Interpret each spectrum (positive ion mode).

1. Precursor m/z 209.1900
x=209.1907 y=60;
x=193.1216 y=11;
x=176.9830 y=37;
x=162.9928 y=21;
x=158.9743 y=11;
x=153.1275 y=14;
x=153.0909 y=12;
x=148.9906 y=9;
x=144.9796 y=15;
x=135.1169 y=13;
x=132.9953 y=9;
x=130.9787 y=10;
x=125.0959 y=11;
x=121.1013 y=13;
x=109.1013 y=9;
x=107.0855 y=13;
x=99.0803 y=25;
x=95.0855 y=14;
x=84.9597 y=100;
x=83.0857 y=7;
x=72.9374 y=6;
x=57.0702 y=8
Ion formula probably C14H25O+. The spectrum may be mixed. RT = 13.6 min Collision energy 32.

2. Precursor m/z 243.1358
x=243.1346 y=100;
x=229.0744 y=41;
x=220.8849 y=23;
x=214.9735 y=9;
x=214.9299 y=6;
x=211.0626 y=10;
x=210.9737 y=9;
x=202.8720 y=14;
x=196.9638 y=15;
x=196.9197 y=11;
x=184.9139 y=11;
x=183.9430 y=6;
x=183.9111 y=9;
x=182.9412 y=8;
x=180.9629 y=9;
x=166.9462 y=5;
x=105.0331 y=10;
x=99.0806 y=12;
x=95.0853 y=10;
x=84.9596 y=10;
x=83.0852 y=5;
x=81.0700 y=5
By mass alone: 99.0806 C6H11O+, 95.0853 C7H11+, 83.0852 C6H11+, 81.0700 C6H9+. The spectrum may be mixed. RT = 13.6 min Collision energy 32.

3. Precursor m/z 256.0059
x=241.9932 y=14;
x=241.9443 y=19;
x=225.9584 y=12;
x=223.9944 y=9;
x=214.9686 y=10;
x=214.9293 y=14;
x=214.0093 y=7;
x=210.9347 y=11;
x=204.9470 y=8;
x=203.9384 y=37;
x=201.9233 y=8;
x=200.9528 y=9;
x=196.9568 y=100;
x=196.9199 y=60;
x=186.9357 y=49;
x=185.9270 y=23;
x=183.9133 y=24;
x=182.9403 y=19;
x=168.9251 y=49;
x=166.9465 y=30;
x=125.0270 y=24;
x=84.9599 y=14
Likely inorganic or metal-containing ion. The spectrum may be mixed. RT = 13.6 min Collision energy 32.

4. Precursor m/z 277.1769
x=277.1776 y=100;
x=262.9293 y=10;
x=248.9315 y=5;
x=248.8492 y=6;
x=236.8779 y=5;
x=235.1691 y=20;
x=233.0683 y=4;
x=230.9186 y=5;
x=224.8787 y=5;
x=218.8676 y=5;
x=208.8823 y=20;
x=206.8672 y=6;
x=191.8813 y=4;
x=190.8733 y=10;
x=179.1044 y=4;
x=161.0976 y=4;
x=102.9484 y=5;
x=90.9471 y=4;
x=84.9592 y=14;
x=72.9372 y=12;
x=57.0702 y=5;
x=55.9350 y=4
Likely inorganic or metal-containing ion. The spectrum may be mixed. RT = 13.6 min Collision energy 32.

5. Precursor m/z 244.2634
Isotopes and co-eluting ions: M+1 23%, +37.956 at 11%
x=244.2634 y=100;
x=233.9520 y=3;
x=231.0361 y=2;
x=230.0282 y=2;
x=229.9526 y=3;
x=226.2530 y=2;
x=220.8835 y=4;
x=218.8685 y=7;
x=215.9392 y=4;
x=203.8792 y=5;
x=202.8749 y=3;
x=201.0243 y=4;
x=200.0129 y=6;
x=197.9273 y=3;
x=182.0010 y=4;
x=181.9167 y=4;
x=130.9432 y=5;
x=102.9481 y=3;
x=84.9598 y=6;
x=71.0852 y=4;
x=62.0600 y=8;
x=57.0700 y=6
Likely formula C15H33NO ([M+H]+, ion C15H34NO+). RT = 13.6 min Collision energy 32.

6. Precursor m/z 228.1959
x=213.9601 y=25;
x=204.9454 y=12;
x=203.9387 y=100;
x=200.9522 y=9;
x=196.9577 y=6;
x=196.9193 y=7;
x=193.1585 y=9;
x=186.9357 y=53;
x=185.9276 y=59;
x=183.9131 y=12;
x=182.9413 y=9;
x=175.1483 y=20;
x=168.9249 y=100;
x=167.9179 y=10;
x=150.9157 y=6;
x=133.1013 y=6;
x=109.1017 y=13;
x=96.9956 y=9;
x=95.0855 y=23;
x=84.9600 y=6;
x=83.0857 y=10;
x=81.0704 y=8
Ion formula probably C13H26NO2+. Some main peaks are unassigned, so the spectrum may be mixed. The spectrum may be mixed. RT = 13.6 min Collision energy 32.

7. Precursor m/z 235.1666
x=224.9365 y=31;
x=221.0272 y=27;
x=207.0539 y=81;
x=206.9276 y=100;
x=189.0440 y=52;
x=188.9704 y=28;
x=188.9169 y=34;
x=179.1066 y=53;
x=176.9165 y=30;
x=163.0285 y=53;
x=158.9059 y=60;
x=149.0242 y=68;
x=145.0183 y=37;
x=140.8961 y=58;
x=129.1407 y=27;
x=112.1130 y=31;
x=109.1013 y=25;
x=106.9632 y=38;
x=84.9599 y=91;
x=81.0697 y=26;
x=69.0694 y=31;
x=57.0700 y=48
By mass alone: 109.1013 C8H13+, 81.0697 C6H9+, 69.0694 C5H9+, 57.0700 C4H9+. The spectrum may be mixed. RT = 13.6 min Collision energy 32.

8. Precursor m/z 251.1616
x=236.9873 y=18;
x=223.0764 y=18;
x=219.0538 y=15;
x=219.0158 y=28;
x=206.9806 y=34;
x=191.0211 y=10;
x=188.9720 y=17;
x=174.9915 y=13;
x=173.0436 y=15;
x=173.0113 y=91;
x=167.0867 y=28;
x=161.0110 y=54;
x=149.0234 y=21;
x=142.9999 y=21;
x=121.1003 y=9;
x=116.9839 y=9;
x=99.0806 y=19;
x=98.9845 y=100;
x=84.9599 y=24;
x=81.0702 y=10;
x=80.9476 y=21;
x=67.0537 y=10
Ion formula probably C13H24NaO3+. This ion alone may not settle the call. Some main peaks are unassigned, so the spectrum may be mixed. The spectrum may be mixed. RT = 13.6 min Collision energy 32.

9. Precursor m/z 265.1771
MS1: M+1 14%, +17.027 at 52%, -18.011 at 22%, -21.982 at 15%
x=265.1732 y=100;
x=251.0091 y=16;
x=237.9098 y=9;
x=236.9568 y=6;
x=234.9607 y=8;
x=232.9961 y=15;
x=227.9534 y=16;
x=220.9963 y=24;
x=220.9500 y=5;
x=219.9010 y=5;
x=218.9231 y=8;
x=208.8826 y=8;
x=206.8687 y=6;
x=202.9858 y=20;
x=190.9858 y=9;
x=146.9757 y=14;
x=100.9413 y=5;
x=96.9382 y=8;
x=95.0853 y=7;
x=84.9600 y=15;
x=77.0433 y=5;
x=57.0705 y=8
By mass alone: 95.0853 C7H11+, 57.0705 C4H9+. RT = 13.6 min Collision energy 32.

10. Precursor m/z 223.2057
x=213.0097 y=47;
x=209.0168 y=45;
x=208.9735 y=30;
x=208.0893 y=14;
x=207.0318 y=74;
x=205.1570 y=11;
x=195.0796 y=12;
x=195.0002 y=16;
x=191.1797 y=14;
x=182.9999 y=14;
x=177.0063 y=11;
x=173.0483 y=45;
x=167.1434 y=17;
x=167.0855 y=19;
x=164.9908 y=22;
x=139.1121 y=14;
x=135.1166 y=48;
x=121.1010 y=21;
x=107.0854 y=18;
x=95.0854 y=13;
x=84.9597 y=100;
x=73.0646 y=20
By mass alone: 167.1434 C11H19O+, 139.1121 C9H15O+, 135.1166 C10H15+, 121.1010 C9H13+, 107.0854 C8H11+, 95.0854 C7H11+, 73.0646 C4H9O+. The spectrum may be mixed. RT = 13.6 min Collision energy 32.

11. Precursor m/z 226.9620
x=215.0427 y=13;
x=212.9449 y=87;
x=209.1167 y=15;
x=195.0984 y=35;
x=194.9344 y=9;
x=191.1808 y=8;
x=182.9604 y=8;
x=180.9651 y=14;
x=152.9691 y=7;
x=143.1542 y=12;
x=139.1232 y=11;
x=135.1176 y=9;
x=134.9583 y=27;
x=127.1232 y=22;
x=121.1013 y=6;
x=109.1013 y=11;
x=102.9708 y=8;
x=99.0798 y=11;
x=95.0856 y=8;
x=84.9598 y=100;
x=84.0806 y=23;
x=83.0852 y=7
Not annotated. The spectrum may be mixed. RT = 13.6 min Collision energy 32.

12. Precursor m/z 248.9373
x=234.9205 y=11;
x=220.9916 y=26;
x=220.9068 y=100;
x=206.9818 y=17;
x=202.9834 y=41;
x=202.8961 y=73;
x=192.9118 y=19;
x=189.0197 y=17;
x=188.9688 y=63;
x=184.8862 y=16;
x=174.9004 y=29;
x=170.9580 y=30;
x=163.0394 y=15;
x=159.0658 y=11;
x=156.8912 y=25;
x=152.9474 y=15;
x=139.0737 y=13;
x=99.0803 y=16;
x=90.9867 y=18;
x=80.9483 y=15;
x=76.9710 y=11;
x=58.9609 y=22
Likely inorganic or metal-containing ion. The spectrum may be mixed. RT = 13.6 min Collision energy 32.

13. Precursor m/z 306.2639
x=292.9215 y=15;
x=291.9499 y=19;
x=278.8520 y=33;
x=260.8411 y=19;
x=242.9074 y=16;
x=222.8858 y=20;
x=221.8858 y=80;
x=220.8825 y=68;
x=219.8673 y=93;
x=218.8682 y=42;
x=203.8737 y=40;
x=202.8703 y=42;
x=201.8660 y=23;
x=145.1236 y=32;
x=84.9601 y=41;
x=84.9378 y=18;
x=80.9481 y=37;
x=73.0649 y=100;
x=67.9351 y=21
Ion formula probably C16H36NO4+. This ion alone may not settle the call. Some main peaks are unassigned, so the spectrum may be mixed. The spectrum may be mixed. RT = 13.6 min Collision energy 32.

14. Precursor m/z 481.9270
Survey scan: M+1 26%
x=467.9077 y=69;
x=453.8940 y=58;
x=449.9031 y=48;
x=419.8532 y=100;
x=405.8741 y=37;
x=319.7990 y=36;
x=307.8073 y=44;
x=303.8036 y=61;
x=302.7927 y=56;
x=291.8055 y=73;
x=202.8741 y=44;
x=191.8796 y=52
Likely inorganic or metal-containing ion. This scan alone may not settle the call. RT = 13.6 min Collision energy 32.

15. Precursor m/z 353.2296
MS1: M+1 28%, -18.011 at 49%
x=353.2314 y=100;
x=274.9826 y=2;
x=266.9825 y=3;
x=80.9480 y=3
Ion formula probably C18H34NaO5+. This ion alone may not settle the call. RT = 13.6 min Collision energy 32.

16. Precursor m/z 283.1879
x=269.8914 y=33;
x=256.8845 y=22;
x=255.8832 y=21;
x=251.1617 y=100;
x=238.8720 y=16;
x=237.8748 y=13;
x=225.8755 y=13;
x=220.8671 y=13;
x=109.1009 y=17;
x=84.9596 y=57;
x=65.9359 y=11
Neutral losses: CH4O to 251.1617. The spectrum may be mixed. RT = 13.6 min Collision energy 32.

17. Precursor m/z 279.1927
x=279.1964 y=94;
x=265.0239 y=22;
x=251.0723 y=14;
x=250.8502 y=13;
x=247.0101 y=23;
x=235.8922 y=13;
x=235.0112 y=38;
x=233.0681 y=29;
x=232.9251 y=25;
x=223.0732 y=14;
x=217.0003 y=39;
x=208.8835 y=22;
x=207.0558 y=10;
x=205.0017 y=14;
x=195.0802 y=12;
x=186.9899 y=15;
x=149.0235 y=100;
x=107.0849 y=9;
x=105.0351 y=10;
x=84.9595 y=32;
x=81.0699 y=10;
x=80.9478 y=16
By mass alone: 81.0699 C6H9+. The spectrum may be mixed. RT = 13.6 min Collision energy 32.

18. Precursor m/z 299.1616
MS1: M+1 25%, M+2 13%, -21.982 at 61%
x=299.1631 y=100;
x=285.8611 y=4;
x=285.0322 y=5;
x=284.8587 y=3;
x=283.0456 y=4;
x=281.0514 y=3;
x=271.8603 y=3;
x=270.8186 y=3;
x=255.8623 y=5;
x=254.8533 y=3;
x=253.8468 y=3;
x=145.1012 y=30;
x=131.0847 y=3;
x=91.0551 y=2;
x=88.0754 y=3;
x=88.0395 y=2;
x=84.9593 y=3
Composition C17H24NaO3+; not identified further. This ion alone may not settle the call. RT = 13.6 min Collision energy 32.

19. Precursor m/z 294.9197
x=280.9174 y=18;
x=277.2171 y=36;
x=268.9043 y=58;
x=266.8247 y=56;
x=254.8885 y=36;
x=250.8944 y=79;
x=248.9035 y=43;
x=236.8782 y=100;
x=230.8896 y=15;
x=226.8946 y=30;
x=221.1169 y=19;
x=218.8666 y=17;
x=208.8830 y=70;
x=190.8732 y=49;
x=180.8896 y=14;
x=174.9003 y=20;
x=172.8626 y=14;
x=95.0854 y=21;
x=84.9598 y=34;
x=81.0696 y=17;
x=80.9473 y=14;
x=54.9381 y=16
Likely inorganic or metal-containing ion. The spectrum may be mixed. RT = 13.6 min Collision energy 32.

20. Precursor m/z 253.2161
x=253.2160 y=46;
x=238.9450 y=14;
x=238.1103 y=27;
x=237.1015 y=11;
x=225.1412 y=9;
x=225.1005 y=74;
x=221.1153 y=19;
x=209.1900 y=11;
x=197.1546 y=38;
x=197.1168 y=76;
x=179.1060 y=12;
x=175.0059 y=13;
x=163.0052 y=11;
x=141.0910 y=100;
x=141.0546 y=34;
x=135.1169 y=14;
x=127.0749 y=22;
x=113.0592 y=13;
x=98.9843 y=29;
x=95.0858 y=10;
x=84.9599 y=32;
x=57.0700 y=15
Ion formula probably C16H29O2+. The spectrum may be mixed. RT = 13.6 min Collision energy 32.

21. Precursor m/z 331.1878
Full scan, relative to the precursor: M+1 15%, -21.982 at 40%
x=331.1890 y=100 = C18H28NaO4+ precursor;
x=296.9561 y=1;
x=279.9683 y=1;
x=242.0403 y=1;
x=210.9209 y=1;
x=207.1000 y=1 = C10H16NaO3+;
x=176.9916 y=2;
x=174.9916 y=1;
x=98.9843 y=7;
x=95.0856 y=1 = C7H11+;
x=90.0431 y=1;
x=80.9476 y=1
Ion formula probably C18H28NaO4+. This scan alone may not settle the call. RT = 13.6 min Collision energy 32.

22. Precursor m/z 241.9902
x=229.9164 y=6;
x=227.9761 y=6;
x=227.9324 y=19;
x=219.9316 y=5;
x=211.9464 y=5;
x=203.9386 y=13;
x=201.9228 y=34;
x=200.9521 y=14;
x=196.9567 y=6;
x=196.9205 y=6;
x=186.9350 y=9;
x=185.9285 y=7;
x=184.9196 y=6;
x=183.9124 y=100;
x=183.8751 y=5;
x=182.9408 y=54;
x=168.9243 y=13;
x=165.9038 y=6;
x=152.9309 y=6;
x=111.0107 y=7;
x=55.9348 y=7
Likely inorganic or metal-containing ion. The spectrum may be mixed. RT = 13.6 min Collision energy 32.

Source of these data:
Source: Homo sapiens
MS platform: Thermo Q Exactive HF-X Orbitrap
Birth outcome: Live birth
Material: seminal plasma
Clinical group: low semen quality
Sample: seminal quality: LSQ; chromatography: Reversed phase; Acquity UPLC HSS T3 C18 (100 x 2.1mm, 1.8um)
Study: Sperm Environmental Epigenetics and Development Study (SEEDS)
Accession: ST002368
